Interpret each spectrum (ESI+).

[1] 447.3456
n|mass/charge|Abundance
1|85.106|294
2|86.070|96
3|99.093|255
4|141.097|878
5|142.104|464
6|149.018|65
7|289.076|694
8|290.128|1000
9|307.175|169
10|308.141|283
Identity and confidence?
Best ion formula, uncertain: C28H47O4+. A better scan would help confirm this. Much of the strong signal is not assigned to this ion. Elutes at 1684 s.

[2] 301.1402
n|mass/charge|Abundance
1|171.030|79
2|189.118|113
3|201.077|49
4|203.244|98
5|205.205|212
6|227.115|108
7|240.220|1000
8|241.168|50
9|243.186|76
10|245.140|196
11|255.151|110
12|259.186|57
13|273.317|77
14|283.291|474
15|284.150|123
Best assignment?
Ion formula C16H22NaO4+; adduct and structure open. Another ion of the same compound would help confirm this. Elutes at 1686 s.

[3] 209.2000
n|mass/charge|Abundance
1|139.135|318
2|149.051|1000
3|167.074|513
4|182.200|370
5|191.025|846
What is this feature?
Best ion formula, uncertain: C13H25N2+. A better scan would help confirm this. Much of the strong signal is not assigned to this ion. Elutes at 1673 s.

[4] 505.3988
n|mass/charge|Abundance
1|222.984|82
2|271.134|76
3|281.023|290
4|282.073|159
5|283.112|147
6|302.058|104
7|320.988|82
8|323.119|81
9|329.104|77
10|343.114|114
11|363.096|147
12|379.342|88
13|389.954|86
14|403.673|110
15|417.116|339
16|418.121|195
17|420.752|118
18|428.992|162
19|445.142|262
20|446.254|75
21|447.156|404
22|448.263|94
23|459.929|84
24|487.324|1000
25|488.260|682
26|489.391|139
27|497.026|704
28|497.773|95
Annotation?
Best ion formula, uncertain: C30H53N2O4+. A better scan would help confirm this. Much of the strong signal is not assigned to this ion. Elutes at 1666 s.

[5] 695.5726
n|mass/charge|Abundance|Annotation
1|95.085|34|
2|109.101|38|
3|135.117|46|C10H15+
4|147.117|72|C11H15+
5|149.132|32|
6|161.132|70|C12H17+
7|175.148|37|
8|327.230|1000|C20H32NaO2+
9|328.233|110|
10|369.351|118|
11|695.574|387|precursor
What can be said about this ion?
Probably CE 20:4, C47H76O2, as [M+Na]+. (p = 0.79). Elutes at 1681 s.

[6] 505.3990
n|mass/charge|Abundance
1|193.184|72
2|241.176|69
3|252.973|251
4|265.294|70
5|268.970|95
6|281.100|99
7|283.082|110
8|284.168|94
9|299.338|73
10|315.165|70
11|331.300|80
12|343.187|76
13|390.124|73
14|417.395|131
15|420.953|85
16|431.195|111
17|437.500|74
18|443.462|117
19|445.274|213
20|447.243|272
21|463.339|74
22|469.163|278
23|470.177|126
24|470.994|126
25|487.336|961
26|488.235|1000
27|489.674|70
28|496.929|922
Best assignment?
Best ion formula, uncertain: C30H53N2O4+. A better scan would help confirm this. Much of the strong signal is not assigned to this ion. Elutes at 1687 s.

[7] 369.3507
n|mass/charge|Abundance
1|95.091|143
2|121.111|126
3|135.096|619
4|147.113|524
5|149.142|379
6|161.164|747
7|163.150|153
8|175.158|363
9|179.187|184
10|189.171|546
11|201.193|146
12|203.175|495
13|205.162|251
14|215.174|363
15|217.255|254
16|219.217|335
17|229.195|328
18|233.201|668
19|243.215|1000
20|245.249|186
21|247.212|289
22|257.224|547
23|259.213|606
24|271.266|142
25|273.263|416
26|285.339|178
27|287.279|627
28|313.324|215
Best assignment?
Best ion formula, uncertain: C27H45+. A better scan would help confirm this. Much of the strong signal is not assigned to this ion. Elutes at 1664 s.

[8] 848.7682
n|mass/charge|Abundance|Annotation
1|549.571|578|
2|551.573|413|C37H75O2+
3|575.579|1000|C39H75O2+
4|577.550|308|
5|603.612|120|C41H79O2+
6|831.808|142|
What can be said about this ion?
Best ion formula, uncertain: C53H102NO6+. Elutes at 1656 s.

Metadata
Mass spectrometer: LTQ Velos ETD
Run type: pooled QC
Method: LC-MS/MS lipidomics, positive mode
Dataset: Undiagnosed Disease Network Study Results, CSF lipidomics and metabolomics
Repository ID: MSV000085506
